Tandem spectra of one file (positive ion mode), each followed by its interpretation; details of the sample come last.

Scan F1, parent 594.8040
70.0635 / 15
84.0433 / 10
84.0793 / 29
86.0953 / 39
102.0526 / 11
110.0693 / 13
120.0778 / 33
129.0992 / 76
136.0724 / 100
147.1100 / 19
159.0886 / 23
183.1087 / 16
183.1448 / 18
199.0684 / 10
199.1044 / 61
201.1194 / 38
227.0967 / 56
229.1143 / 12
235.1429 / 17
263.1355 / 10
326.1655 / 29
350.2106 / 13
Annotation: Fragments with one fitting formula: 86.0953 C5H12N+, 84.0793 C5H10N+. Formula: undetermined. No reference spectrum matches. Elutes at 214 s.

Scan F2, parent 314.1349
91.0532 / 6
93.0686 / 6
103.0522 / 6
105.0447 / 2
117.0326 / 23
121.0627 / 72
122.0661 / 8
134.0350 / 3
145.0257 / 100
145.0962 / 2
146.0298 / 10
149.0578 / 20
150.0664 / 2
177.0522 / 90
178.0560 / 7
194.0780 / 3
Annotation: Candidate ion formulas, none certain: C13H20N3O6+ (82% of fragment height). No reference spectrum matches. Elutes at 237 s.

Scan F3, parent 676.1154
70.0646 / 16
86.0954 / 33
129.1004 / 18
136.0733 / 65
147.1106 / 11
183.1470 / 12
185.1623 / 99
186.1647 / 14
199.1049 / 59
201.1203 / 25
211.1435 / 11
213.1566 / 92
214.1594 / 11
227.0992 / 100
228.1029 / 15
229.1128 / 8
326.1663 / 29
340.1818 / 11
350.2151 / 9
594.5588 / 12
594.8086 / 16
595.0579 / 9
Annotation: Fragments with one fitting formula: 86.0954 C5H12N+, 70.0646 C4H8N+. Formula: undetermined. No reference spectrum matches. Elutes at 235 s.

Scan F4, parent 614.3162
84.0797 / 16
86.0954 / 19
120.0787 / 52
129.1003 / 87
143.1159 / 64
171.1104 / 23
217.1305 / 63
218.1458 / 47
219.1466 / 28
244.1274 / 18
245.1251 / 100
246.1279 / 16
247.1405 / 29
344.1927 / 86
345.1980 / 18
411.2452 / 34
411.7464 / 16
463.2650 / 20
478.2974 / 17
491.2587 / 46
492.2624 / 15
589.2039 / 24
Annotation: Fragments with one fitting formula: 86.0954 C5H12N+, 84.0797 C5H10N+. Formula: undetermined. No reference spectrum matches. Elutes at 253 s.

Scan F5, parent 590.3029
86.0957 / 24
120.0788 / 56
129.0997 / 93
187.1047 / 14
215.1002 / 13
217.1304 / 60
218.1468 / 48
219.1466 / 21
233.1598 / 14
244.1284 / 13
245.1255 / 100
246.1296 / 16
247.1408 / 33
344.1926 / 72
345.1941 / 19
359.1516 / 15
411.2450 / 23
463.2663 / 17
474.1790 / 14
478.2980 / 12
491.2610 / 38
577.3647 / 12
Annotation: Fragments with one fitting formula: 86.0957 C5H12N+. Formula: undetermined. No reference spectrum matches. Elutes at 254 s.

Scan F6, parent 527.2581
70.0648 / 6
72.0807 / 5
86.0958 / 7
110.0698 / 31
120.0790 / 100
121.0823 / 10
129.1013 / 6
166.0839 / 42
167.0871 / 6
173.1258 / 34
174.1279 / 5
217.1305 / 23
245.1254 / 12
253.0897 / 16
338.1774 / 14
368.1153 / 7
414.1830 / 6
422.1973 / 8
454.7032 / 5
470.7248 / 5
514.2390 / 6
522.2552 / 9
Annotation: Fragments with one fitting formula: 86.0958 C5H12N+, 72.0807 C4H10N+, 70.0648 C4H8N+. Formula: undetermined. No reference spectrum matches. Elutes at 250 s.

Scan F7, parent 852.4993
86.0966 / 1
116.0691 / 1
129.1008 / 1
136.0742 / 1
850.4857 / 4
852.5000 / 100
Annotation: Fragments with one fitting formula: 116.0691 C5H10NO2+, 86.0966 C5H12N+. Formula: undetermined. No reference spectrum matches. Elutes at 250 s.

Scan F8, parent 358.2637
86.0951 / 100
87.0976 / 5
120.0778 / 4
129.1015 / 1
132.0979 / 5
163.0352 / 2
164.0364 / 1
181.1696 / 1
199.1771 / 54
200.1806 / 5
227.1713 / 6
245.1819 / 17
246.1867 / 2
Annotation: Fragments with one fitting formula: 86.0951 C5H12N+. Formula: undetermined. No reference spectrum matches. Elutes at 214 s.

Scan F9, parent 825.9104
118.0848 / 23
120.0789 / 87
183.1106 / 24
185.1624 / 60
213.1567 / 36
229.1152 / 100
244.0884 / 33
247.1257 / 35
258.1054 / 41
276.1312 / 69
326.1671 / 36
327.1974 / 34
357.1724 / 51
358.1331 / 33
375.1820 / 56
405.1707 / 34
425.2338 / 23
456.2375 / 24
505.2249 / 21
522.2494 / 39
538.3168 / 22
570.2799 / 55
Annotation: Fragments with one fitting formula: 118.0848 C5H12NO2+. Formula: undetermined. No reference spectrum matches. Elutes at 286 s.

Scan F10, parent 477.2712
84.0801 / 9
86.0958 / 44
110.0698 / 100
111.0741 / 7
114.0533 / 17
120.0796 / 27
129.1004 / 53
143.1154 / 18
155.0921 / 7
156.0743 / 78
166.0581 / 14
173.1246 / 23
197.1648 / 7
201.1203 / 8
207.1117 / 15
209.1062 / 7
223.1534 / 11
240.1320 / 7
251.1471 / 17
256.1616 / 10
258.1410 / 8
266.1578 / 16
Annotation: Fragments with one fitting formula: 86.0958 C5H12N+, 84.0801 C5H10N+. Formula: undetermined. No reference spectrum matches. Elutes at 231 s.

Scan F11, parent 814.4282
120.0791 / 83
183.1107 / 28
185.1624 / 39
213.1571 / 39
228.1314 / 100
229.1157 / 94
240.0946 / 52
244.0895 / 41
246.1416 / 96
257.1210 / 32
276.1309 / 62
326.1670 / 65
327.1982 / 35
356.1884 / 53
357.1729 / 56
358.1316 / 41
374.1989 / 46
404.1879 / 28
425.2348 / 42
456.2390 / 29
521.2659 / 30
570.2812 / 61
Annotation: Formula: undetermined. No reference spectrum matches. Elutes at 281 s.

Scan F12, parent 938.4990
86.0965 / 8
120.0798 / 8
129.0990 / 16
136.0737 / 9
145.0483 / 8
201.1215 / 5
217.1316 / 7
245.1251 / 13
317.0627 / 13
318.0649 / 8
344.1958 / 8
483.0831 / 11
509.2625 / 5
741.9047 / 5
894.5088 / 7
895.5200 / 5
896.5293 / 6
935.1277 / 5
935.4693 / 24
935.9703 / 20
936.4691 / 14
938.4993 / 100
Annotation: Precursor loses CO2 to 894.5088. Fragments with one fitting formula: 86.0965 C5H12N+. Formula: undetermined. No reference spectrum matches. Elutes at 255 s.

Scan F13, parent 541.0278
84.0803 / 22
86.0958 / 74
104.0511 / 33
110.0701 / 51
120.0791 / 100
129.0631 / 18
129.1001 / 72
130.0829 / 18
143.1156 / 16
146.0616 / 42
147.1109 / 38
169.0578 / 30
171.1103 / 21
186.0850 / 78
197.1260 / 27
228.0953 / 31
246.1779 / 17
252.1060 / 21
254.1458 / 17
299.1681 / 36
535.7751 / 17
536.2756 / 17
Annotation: Fragments with one fitting formula: 86.0958 C5H12N+, 84.0803 C5H10N+. Formula: undetermined. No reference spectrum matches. Elutes at 237 s.

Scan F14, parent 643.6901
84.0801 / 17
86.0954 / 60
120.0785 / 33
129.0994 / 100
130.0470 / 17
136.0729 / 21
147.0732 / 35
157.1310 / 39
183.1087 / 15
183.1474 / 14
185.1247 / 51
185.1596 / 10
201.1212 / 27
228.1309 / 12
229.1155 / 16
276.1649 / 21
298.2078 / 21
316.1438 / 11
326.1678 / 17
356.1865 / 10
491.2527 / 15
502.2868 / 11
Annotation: Fragments with one fitting formula: 86.0954 C5H12N+, 84.0801 C5H10N+. Formula: undetermined. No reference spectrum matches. Elutes at 227 s.

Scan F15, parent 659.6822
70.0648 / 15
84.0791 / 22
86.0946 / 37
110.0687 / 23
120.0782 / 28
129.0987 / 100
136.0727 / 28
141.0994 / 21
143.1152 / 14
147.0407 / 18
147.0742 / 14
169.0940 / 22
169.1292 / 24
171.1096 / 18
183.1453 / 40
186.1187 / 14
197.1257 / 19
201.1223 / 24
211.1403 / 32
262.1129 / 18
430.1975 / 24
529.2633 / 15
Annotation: Fragments with one fitting formula: 70.0648 C4H8N+. Formula: undetermined. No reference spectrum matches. Elutes at 221 s.

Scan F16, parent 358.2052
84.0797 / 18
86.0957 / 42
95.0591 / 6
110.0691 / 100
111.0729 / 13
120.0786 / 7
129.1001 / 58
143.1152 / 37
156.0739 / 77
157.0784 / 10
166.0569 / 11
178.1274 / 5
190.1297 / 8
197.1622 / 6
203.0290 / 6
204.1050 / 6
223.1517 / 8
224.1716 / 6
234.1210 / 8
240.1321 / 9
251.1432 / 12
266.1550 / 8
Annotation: Fragments with one fitting formula: 86.0957 C5H12N+, 84.0797 C5H10N+. Formula: undetermined. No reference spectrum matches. Elutes at 231 s.

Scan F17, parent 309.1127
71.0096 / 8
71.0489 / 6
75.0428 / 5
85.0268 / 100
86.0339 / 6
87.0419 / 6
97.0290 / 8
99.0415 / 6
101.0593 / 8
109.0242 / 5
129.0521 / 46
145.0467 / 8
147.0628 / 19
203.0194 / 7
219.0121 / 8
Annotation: Ion formula probably C19H17O4+. Possibly formed in the source. (p = 0.73). Elutes at 242 s.
Peak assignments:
- 71.0489 C4H7O+
- 75.0428 C3H7O2+
- 85.0268 C4H5O2+
- 97.0290 C5H5O2+
- 101.0593 C5H9O2+

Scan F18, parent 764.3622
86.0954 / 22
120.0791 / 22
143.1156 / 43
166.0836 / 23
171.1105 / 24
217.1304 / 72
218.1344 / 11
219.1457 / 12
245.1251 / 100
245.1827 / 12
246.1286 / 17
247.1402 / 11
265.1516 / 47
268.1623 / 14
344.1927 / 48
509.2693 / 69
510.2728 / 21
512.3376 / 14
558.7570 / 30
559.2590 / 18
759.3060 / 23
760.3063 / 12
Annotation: Fragments with one fitting formula: 86.0954 C5H12N+. Formula: undetermined. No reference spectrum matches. Elutes at 263 s.

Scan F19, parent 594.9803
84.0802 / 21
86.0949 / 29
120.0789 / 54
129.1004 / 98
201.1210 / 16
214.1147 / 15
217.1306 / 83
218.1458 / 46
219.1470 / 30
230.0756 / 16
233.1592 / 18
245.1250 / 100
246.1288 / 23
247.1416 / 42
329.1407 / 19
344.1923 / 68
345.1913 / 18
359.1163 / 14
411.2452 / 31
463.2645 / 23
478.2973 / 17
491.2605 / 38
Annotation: Fragments with one fitting formula: 86.0949 C5H12N+, 84.0802 C5H10N+. Formula: undetermined. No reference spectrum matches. Elutes at 250 s.

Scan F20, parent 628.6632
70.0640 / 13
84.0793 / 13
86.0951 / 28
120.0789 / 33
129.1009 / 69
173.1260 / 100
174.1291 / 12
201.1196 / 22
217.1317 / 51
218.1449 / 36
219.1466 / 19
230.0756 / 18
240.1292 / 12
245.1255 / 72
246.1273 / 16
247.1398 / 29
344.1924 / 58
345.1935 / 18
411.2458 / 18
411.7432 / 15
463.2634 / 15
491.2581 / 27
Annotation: Fragments with one fitting formula: 86.0951 C5H12N+, 84.0793 C5H10N+, 70.0640 C4H8N+. Formula: undetermined. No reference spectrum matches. Elutes at 253 s.

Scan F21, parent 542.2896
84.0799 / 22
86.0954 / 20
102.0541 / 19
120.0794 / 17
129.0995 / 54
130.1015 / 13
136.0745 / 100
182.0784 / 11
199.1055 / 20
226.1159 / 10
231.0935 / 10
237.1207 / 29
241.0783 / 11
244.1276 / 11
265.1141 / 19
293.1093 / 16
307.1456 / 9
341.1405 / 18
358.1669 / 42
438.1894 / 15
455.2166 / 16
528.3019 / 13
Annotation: Fragments with one fitting formula: 102.0541 C4H8NO2+, 86.0954 C5H12N+, 84.0799 C5H10N+. Formula: undetermined. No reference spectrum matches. Elutes at 246 s.

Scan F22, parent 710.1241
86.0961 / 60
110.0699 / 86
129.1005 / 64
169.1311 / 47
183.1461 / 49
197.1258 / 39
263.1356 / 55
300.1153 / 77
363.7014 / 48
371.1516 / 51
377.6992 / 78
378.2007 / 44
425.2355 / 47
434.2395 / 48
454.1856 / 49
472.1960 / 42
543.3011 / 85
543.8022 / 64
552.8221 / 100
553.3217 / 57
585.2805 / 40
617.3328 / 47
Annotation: Fragments with one fitting formula: 86.0961 C5H12N+. Formula: undetermined. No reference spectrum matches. Elutes at 231 s.

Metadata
Organism: Solanum tuberosum
Acquired on: maXis
Study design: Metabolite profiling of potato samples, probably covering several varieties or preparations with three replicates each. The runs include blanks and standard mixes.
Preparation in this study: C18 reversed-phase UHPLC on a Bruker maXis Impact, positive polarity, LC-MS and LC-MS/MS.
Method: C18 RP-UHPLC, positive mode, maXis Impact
Title: Food potato 2018
Keywords: Food, potato
Accession: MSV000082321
